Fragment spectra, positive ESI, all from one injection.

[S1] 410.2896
MAJOR (over 20%)	84.045 [C4H6NO+] 102.055 [C4H8NO2+] 130.050 [C5H8NO3+] 148.060 [C5H10NO4+]
MINOR (up to 20%)	81.070 [C6H9+] 95.086 [C7H11+] 109.101 [C8H13+] 149.064 245.226 [C18H29+] 263.237 [C18H31O+]
Annotation?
Ion C23H40NO5+, likely [M+H]+ of C23H39NO5; structure open. Class: Carboxylic acids and derivatives. Estimated probability 0.97. Observed at 297 s.

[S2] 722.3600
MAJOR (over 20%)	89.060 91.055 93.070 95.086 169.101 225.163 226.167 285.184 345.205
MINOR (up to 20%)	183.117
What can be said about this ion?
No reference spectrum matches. No formula scored well. By mass alone: 169.101 C13H13+, 95.086 C7H11+, 93.070 C7H9+, 91.055 C7H7+, 89.060 C4H9O2+. Possible markers: 91.055 (benzyl or tropylium), 89.060 (polyethylene glycol unit). Observed at 299 s.

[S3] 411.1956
MAJOR (over 20%)	81.070 [C6H9+] 84.045 93.070 [C7H9+] 107.086 [C8H11+] 121.101 [C9H13+] 130.050 148.060 149.132 [C11H17+] 351.177 [C17H28NaO6+ (C2H4O2 lost)] 411.198 [precursor]
Annotation?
Ion C19H32NaO8+, likely [M+Na]+ of C19H32O8; structure open. This scan alone may not settle the call. Estimated probability 0.70. Observed at 294 s.

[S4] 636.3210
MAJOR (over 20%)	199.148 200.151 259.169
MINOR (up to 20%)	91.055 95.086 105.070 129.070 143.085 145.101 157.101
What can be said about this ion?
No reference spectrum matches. No formula scored well. By mass alone: 157.101 C12H13+, 145.101 C11H13+, 143.085 C11H11+, 129.070 C10H9+, 105.070 C8H9+, 95.086 C7H11+, 91.055 C7H7+. Observed at 293 s.

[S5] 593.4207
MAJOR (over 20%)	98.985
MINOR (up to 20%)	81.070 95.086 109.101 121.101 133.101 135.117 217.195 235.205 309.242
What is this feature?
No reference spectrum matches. No formula scored well. By mass alone: 135.117 C10H15+, 121.101 C9H13+, 109.101 C8H13+, 95.086 C7H11+, 81.070 C6H9+. Observed at 288 s.

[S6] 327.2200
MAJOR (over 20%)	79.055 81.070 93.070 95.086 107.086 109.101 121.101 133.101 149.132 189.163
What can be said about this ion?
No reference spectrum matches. Candidate ion formulas, none certain: C16H31N4OS+ 0.11. By mass alone: 149.132 C11H17+, 121.101 C9H13+, 109.101 C8H13+, 107.086 C8H11+, 95.086 C7H11+, 93.070 C7H9+, 81.070 C6H9+, 79.055 C6H7+. Observed at 299 s.

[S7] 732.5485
MAJOR (over 20%)	81.034 [C5H5O+] 117.091 [C6H13O2+] 175.133 [C9H19O3+]
MINOR (up to 20%)	79.055 [C6H7+] 81.070 [C6H9+] 89.060 [C4H9O2+] 91.055 [C7H7+] 105.070 [C8H9+] 131.086 [C10H11+] 233.174 [C12H25O4+]
Best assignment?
[M+NH4]+ of C36H74O13; best candidate, uncertain: PPG (12), CC(O)COC(C)COC(C)COC(C)COC(C)COC(C)COC(C)COC(C)COC(C)COC(C)COC(C)COC(C)CO. This scan alone may not settle the call. Estimated probability 0.61. Observed at 294 s.
Structure candidates for C36H74O13 [M+NH4]+, most likely first: PPG (12), CC(O)COC(C)COC(C)COC(C)COC(C)COC(C)COC(C)COC(C)COC(C)COC(C)COC(C)COC(C)CO (61%); OCCCOCCCOCCCOCCCOCCCOCCCOCCCOCCCOCCCOCCCOCCCOCCCO (4%); none of these (35%)

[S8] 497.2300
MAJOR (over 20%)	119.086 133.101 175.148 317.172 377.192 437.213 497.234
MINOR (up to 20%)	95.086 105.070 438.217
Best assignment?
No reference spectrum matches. No formula scored well. By mass alone: 119.086 C9H11+, 105.070 C8H9+, 95.086 C7H11+. Observed at 294 s.

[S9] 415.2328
MAJOR (over 20%)	81.070 [C6H9+] 91.055 [C7H7+] 93.070 [C7H9+] 95.086 [C7H11+] 105.070 [C8H9+] 119.086 [C9H11+] 133.101 147.117 [C11H15+] 175.148 [C13H19+]
MINOR (up to 20%)	107.086 [C8H11+]
Identity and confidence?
Ion C21H35O8+, likely [M+H]+ of C21H34O8; structure open. Estimated probability 0.88. Observed at 296 s.
Structure candidates for C21H34O8 [M+H]+, most likely first: CC(=O)OC(C)C=CC1=C(C)CC(OC2OC(CO)C(O)C(O)C2O)CC1(C)C (in silico) (11%); none of these (89%)

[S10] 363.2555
MAJOR (over 20%)	81.070 [C6H9+] 83.086 [C6H11+] 95.086 [C7H11+] 97.102 [C7H13+] 109.101 [C8H13+] 111.117 [C8H15+] 211.094 245.226 [C18H29+] 263.237 [C18H31O+]
MINOR (up to 20%)	363.255 [precursor]
Which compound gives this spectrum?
Best ion formula, uncertain: C22H35O4+. Estimated probability 0.80. Observed at 289 s.

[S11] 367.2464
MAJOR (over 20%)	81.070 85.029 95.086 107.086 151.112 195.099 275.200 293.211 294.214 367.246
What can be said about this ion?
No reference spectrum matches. No formula scored well. By mass alone: 107.086 C8H11+, 95.086 C7H11+, 85.029 C4H5O2+, 81.070 C6H9+. Observed at 292 s.

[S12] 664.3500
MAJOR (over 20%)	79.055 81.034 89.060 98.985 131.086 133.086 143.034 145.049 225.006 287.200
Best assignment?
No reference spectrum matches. No formula scored well. By mass alone: 131.086 C10H11+, 89.060 C4H9O2+, 81.034 C5H5O+, 79.055 C6H7+. Possible markers: 89.060 (polyethylene glycol unit). Observed at 290 s.

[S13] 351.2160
MAJOR (over 20%)	81.070 [C6H9+] 93.070 [C7H9+] 95.086 [C7H11+] 105.070 [C8H9+] 107.086 [C8H11+] 119.086 [C9H11+] 121.101 [C9H13+] 135.117 [C10H15+] 207.099 261.221 [C18H29O+ (C2H2O4 lost)]
Best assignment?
Ion C20H31O5+, likely [M+H]+ of C20H30O5; structure open. Estimated probability 0.82. Observed at 296 s.
Structure candidates for C20H30O5 [M+H]+, most likely first: CCC=CCC=CCC=CCCCCCCCC(=O)OC(=O)C(=O)O (in silico) (17%); none of these (83%)

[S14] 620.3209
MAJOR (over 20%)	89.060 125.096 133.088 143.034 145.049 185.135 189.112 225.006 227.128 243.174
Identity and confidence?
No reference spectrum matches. Candidate ion formulas, none certain: C36H46NO8+ 0.27. By mass alone: 89.060 C4H9O2+. Possible markers: 89.060 (polyethylene glycol unit). Observed at 289 s.

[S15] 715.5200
MAJOR (over 20%)	89.060 [C4H9O2+] 117.091 [C6H13O2+] 175.133 [C9H19O3+]
MINOR (up to 20%)	79.055 [C6H7+] 81.034 [C5H5O+] 81.070 [C6H9+] 87.045 [C4H7O2+] 91.055 [C7H7+] 115.076 [C6H11O2+] 133.086
Annotation?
[M+H]+ of C36H74O13; best candidate, uncertain: PPG (12), CC(O)COC(C)COC(C)COC(C)COC(C)COC(C)COC(C)COC(C)COC(C)COC(C)COC(C)COC(C)CO. Class: Organooxygen compounds. This scan alone may not settle the call. Estimated probability 0.62. Observed at 296 s.
Structure candidates for C36H74O13 [M+H]+, most likely first: PPG (12), CC(O)COC(C)COC(C)COC(C)COC(C)COC(C)COC(C)COC(C)COC(C)COC(C)COC(C)COC(C)CO (62%); none of these (38%)

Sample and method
Organism or sample type: Homo sapiens
Instrument: Q Exactive
Preparation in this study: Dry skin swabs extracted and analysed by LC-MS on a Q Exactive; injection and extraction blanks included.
Clinical group: post rupture
Material: skin swab, left hip (dry swab)
Time: 16 days since placement
Study: Swabs from Forensics Body Decomposition Project
Keywords: Corpse, Swab, Decomposition
